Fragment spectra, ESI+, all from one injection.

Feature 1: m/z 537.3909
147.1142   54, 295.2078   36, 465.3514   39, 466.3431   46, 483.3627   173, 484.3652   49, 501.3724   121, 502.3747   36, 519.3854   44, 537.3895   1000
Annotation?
[M+H]+ of C30H52N2O6; a weak lead is Lys-CA, CC(CCC(=O)NC(CCCCN)C(=O)O)C1CCC2C3C(O)CC4CC(O)CCC4(C)C3CC(O)C12C or something close to it. A better scan would help confirm this. (p = 0.51). It comes off at 3.7 min.
Possible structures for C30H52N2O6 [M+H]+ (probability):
  Lys-CA, CC(CCC(=O)NC(CCCCN)C(=O)O)C1CCC2C3C(O)CC4CC(O)CCC4(C)C3CC(O)C12C (0.18)
  something else (0.82)
Peak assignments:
  147.1142 C6H15N2O2+
  483.3627 C28H51O6+
  501.3724 C30H49N2O4+
  537.3895 C30H53N2O6+ precursor

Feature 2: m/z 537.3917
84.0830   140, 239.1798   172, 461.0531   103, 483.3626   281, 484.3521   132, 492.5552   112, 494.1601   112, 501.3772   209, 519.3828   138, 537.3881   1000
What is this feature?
Tentative composition C30H53N2O6+. A better scan would help confirm this. (p = 0.89). It comes off at 3.8 min.
Possible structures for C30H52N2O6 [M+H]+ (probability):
  Lys-CA, CC(CCC(=O)NC(CCCCN)C(=O)O)C1CCC2C3C(O)CC4CC(O)CCC4(C)C3CC(O)C12C (0.18)
  something else (0.82)
Peak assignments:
  239.1798 C18H23+
  483.3626 C28H51O6+
  519.3828 C30H51N2O5+
  537.3881 C30H53N2O6+ precursor

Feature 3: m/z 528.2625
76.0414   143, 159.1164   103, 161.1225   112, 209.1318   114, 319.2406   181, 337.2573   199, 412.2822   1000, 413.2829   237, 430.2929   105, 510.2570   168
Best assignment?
Tentative composition C26H42NO8S+. Likely class: Steroids and steroid derivatives. A better scan would help confirm this. (p = 0.76). It comes off at 3.8 min.
Peak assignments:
  159.1164 C12H15+
  209.1318 C16H17+
  430.2929 C26H40NO4+

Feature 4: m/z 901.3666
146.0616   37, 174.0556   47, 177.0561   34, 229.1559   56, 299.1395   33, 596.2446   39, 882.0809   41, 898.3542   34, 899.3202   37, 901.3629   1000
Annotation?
Tentative composition C48H54N4NaO12+. This ion alone may not settle the call. (p = 0.69). It comes off at 3.8 min.
Peak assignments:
  174.0556 C10H8NO2+
  901.3629 C48H54N4NaO12+ precursor

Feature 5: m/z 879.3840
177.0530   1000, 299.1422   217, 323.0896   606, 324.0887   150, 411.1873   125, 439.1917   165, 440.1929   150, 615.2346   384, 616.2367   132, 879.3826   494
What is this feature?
Tentative composition C48H55N4O12+. A better scan would help confirm this. (p = 0.68). It comes off at 3.8 min.
Peak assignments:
  177.0530 C10H9O3+
  879.3826 C48H55N4O12+ precursor

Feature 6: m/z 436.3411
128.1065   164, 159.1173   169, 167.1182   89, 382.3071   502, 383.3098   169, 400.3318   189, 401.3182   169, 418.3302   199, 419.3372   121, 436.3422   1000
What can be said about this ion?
Tentative composition C26H46NO4+. (p = 0.59). It comes off at 3.9 min.
Possible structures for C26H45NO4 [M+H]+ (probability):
  CNC(=O)CCCC(C)C1CCC2C3C(O)CC4CC(O)CCC4(C)C3CC(O)C12C (0.14)
  CCNC(=O)CCC(C)C1CCC2C3C(O)C(O)C4CC(O)CCC4(C)C3CCC12C (0.08)
  CCNC(=O)CCC(C)C1CCC2C3C(O)CC4CC(O)CCC4(C)C3CC(O)C12C (0.05)
  CC(N)C(=O)CCC(C)C1CCC2C3C(O)CC4CC(O)CCC4(C)C3CC(O)C12C (0.05)
  N-(3,12-Dihydroxycholan-24-yl)glycine, CC(CCCNCC(=O)O)C1CCC2C3CCC4CC(O)CCC4(C)C3CC(O)C12C (0.04)
  something else (0.64)
Peak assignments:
  128.1065 C7H14NO+
  159.1173 C12H15+
  382.3071 C26H40NO+
  418.3302 C26H44NO3+
  436.3422 C26H46NO4+ precursor

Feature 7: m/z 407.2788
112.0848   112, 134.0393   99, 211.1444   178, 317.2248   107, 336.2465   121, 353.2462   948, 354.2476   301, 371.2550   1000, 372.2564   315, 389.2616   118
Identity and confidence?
C24H39O5+; most likely C24H38O5 as [M+H]+. No structure assigned. Likely class: Steroids and steroid derivatives. (p = 0.74). It comes off at 3.9 min.
Peak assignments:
  317.2248 C24H29+
  353.2462 C24H33O2+
  371.2550 C24H35O3+

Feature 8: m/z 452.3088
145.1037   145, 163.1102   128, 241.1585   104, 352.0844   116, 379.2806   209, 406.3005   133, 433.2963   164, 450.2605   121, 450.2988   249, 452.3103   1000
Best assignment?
Tentative composition C26H43O6+. The selected precursor is its M+1 isotope peak. It comes off at 3.9 min.

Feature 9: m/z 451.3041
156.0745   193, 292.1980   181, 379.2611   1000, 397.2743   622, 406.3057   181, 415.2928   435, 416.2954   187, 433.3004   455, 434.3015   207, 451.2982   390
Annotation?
Tentative composition C26H43O6+. (p = 0.79). It comes off at 3.9 min.
Peak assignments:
  379.2611 C26H35O2+
  397.2743 C26H37O3+

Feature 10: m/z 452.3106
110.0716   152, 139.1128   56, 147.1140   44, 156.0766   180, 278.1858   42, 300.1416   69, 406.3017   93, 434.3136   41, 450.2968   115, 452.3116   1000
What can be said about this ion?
Tentative composition C26H43O6+. The selected precursor is its M+1 isotope peak. It comes off at 3.9 min.

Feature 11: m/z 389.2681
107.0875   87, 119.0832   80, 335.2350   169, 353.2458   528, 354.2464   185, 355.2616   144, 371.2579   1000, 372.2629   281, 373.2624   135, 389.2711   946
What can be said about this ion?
Tentative composition C24H37O4+. Likely class: Steroids and steroid derivatives. (p = 0.84). It comes off at 3.9 min.
Possible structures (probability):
  3alpha-Hydroxy-15-oxo-5beta-chol-8-en-24-oic Acid, CC(CCC(=O)O)C1CC(=O)C2C3=C(CCC21C)C1(C)CCC(O)CC1CC3 as [M+H]+ (0.06)
  3beta-Hydroxy-11-oxo-5beta-chol-8-en-24-oic Acid, CC(CCC(=O)O)C1CCC2C3=C(C(=O)CC21C)C1(C)CCC(O)CC1CC3 as [M+H]+ (0.05)
  3,12-Diketocholanic acid, CC(CCC(=O)O)C1CCC2C3CCC4CC(=O)CCC4(C)C3CC(=O)C12C as [M+H]+ (0.04)
  3beta-Hydroxy-7-oxochol-5-en-24-oic Acid, CC(CCC(=O)O)C1CCC2C3C(=O)C=C4CC(O)CCC4(C)C3CCC12C as [M+H]+ (0.03)
  3beta,7alpha,12alpha-Trihydroxychol-5-en-24-oic Acid, CC(CCC(=O)O)C1CCC2C3C(O)C=C4CC(O)CCC4(C)C3CC(O)C12C as [M+H-H2O]+ (0.03)
  something else (0.79)
Peak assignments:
  335.2350 C24H31O+
  353.2458 C24H33O2+
  371.2579 C24H35O3+
  389.2711 C24H37O4+ precursor

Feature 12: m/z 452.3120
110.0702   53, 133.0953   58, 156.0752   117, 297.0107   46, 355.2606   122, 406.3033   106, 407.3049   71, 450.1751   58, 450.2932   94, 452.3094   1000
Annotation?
Tentative composition C26H43O6+. The selected precursor is its M+1 isotope peak. It comes off at 3.9 min.

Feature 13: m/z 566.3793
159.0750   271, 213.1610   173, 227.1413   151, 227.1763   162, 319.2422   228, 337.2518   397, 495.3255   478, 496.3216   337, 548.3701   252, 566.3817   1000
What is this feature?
[M+H]+ of C30H51N3O7; a weak lead is Citrulline-CA, CC(CCC(=O)NC(CCCNC(N)=O)C(=O)O)C1CCC2C3C(O)CC4CC(O)CCC4(C)C3CC(O)C12C or something close to it. (p = 0.57). It comes off at 4.0 min.
Possible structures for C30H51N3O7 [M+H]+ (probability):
  Citrulline-CA, CC(CCC(=O)NC(CCCNC(N)=O)C(=O)O)C1CCC2C3C(O)CC4CC(O)CCC4(C)C3CC(O)C12C (0.34)
  something else (0.66)
Peak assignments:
  159.0750 C6H11N2O3+
  227.1413 C16H19O+
  496.3216 C27H46NO7+
  548.3701 C30H50N3O6+
  566.3817 C30H52N3O7+ precursor

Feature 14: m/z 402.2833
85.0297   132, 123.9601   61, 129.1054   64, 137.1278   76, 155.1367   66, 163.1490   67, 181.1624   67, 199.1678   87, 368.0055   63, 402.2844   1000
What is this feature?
Low-mass fragments fit 163.1490 C12H19+, 85.0297 C4H5O2+. No formula scored well. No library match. It comes off at 4.0 min.

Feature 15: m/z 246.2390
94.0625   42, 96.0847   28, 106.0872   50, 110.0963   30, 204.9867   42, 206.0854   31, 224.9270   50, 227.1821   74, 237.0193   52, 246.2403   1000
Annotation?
The ion is C14H32NO2+. A better scan would help confirm this. It comes off at 4.0 min.

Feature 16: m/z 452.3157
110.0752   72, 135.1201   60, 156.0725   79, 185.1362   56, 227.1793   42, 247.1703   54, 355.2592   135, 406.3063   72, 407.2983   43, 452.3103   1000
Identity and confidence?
Mass differences fit CH3NO to 407.2983. No formula scored well. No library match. It comes off at 4.0 min.

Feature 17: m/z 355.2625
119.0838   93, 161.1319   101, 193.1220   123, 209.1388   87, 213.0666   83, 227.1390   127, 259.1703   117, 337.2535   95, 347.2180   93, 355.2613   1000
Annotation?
Tentative composition C24H35O2+. It comes off at 4.0 min.

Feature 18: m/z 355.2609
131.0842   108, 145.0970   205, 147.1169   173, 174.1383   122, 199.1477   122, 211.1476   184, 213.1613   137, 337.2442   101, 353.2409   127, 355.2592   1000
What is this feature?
Tentative composition C24H35O2+. It comes off at 4.0 min.

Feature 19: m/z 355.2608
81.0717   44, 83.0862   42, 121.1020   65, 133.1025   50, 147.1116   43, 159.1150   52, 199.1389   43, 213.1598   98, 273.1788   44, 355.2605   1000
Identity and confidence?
The ion is C24H35O2+. A better scan would help confirm this. It comes off at 4.0 min.

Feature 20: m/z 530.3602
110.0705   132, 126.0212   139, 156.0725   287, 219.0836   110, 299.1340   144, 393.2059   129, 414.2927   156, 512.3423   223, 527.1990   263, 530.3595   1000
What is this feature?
The ion is C30H48N3O5+. A better scan would help confirm this. It comes off at 4.0 min.

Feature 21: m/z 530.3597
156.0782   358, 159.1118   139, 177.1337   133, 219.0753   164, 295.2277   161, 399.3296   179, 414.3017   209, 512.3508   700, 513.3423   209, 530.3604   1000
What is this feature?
The ion is C30H48N3O5+. A better scan would help confirm this. It comes off at 4.1 min.

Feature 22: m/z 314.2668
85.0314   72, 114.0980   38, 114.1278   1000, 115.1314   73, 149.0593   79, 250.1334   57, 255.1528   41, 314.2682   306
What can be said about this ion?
Tentative composition C18H36NO3+. A better scan would help confirm this. (p = 0.87). It comes off at 4.1 min.
Peak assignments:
  114.1278 C7H16N+
  314.2682 C18H36NO3+ precursor

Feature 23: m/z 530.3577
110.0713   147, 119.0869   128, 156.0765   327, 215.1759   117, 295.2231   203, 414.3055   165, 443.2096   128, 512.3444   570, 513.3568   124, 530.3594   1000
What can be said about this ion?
[M+H]+ of C30H47N3O5; a weak lead is His-CDCA, CC(CCC(=O)NC(Cc1cnc[nH]1)C(=O)O)C1CCC2C3C(O)CC4CC(O)CCC4(C)C3CCC12C or something close to it. A better scan would help confirm this. (p = 0.51). It comes off at 4.1 min.
Possible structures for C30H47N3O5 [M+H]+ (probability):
  His-CDCA, CC(CCC(=O)NC(Cc1cnc[nH]1)C(=O)O)C1CCC2C3C(O)CC4CC(O)CCC4(C)C3CCC12C (0.18)
  something else (0.82)
Peak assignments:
  110.0713 C5H8N3+
  119.0869 C9H11+
  156.0765 C6H10N3O2+
  215.1759 C11H23N2O2+
  512.3444 C30H46N3O4+
  530.3594 C30H48N3O5+ precursor

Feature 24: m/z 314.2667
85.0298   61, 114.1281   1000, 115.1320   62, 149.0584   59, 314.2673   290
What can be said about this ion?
Tentative composition C18H36NO3+. (p = 0.77). It comes off at 4.1 min.
Peak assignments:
  85.0298 C4H5O2+
  114.1281 C7H16N+
  314.2673 C18H36NO3+ precursor

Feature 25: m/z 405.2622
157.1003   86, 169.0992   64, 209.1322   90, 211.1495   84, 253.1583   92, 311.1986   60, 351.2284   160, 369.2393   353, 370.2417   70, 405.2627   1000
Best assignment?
Tentative composition C24H37O5+. Likely class: Steroids and steroid derivatives. (p = 0.80). It comes off at 4.1 min.
Peak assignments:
  157.1003 C12H13+
  169.0992 C13H13+
  209.1322 C16H17+
  211.1495 C16H19+
  311.1986 C21H27O2+
  351.2284 C24H31O2+
  369.2393 C24H33O3+
  405.2627 C24H37O5+ precursor

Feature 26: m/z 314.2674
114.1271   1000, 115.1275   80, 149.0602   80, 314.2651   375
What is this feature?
Tentative composition C18H36NO3+. (p = 0.77). It comes off at 4.1 min.
Peak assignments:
  114.1271 C7H16N+
  314.2651 C18H36NO3+ precursor

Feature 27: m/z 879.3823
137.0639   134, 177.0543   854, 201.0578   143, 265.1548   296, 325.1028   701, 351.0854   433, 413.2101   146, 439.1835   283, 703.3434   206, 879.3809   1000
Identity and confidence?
C48H55N4O12+; most likely C48H54N4O12 as [M+H]+. No structure assigned. A better scan would help confirm this. (p = 0.76). It comes off at 4.1 min.
Peak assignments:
  177.0543 C10H9O3+
  879.3809 C48H55N4O12+ precursor

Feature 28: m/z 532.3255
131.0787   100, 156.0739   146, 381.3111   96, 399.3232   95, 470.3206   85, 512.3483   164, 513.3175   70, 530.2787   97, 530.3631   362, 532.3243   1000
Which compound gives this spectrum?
Tentative composition C28H47NNaO7+. This ion alone may not settle the call. It comes off at 4.1 min.

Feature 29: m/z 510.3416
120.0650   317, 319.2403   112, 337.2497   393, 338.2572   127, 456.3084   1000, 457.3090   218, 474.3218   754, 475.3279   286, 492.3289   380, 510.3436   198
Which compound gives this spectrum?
[M+H]+ of C28H47NO7; probably Thr-CA, CC(O)C(NC(=O)CCC(C)C1CCC2C3C(O)CC4CC(O)CCC4(C)C3CC(O)C12C)C(=O)O or a near isomer. Likely class: Steroids and steroid derivatives. (p = 0.87). It comes off at 4.1 min.
Peak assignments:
  120.0650 C4H10NO3+
  456.3084 C28H42NO4+
  474.3218 C28H44NO5+
  492.3289 C28H46NO6+
  510.3436 C28H48NO7+ precursor

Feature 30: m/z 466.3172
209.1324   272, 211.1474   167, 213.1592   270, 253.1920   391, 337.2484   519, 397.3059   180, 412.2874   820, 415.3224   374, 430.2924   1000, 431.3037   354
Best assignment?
[M+H]+ of C26H43NO6; a weak lead is glycocholic acid, CC(CCC(=O)NCC(=O)O)C1CCC2C3C(O)CC4CC(O)CCC4(C)C3CC(O)C12C or something close to it. (p = 0.64). It comes off at 4.1 min.
Peak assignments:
  209.1324 C16H17+
  211.1474 C16H19+
  253.1920 C19H25+
  337.2484 C24H33O+
  412.2874 C26H38NO3+
  430.2924 C26H40NO4+

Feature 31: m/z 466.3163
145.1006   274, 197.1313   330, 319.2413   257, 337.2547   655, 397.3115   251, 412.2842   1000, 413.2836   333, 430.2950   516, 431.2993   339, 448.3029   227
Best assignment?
[M+H]+ of C26H43NO6; probably glycocholic acid, CC(CCC(=O)NCC(=O)O)C1CCC2C3C(O)CC4CC(O)CCC4(C)C3CC(O)C12C or a near isomer. Likely class: Steroids and steroid derivatives. (p = 0.83). It comes off at 4.2 min.
Possible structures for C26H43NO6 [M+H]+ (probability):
  glycohyocholic acid, CC(CCC(=O)NCC(=O)O)C1CCC2C3C(O)C(O)C4CC(O)CCC4(C)C3CCC12C (0.18)
  glycocholic acid, CC(CCC(=O)NCC(=O)O)C1CCC2C3C(O)CC4CC(O)CCC4(C)C3CC(O)C12C (0.13)
  CC(CCC(=O)NCC(=O)O)C1CCC2C3(O)CCC4CC(O)CCC4(C)C3CC(O)C12C (0.07)
  CC(CCC(=O)NCC(=O)O)C1CCC2C3CC(O)C4CC(O)CCC4(C)C3CC(O)C12C (0.03)
  something else (0.59)
Peak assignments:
  145.1006 C11H13+
  197.1313 C15H17+
  319.2413 C24H31+
  412.2842 C26H38NO3+
  413.2836 C23H41O6+
  430.2950 C26H40NO4+
  448.3029 C26H42NO5+

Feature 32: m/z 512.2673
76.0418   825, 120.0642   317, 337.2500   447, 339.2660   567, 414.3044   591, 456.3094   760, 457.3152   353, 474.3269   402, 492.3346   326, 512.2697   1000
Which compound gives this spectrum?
Tentative composition C26H42NO7S+. A better scan would help confirm this. Much of the strong signal is not assigned to this ion. It comes off at 4.2 min.

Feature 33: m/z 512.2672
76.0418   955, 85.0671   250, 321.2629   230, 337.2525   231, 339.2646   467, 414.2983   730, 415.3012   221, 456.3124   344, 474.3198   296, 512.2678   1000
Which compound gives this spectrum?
Tentative composition C26H42NO7S+. A better scan would help confirm this. It comes off at 4.2 min.

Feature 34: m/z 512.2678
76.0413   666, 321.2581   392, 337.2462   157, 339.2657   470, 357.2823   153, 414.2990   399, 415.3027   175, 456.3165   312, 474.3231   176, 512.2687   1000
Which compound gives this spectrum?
Tentative composition C26H42NO7S+. Likely class: Steroids and steroid derivatives. (p = 0.80). It comes off at 4.2 min.
Peak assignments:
  339.2657 C24H35O+
  414.2990 C26H40NO3+
  512.2687 C26H42NO7S+ precursor

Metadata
Organism or sample type: Homo sapiens
MS platform: impact
Sample: time: day 12; clinical group: healthy; material: feces; method: C18 reverse phase, ESI positive, Maxis Impact HD; extract: ethanol-water (9:1)
Dataset: Malawi Legume Study
Repository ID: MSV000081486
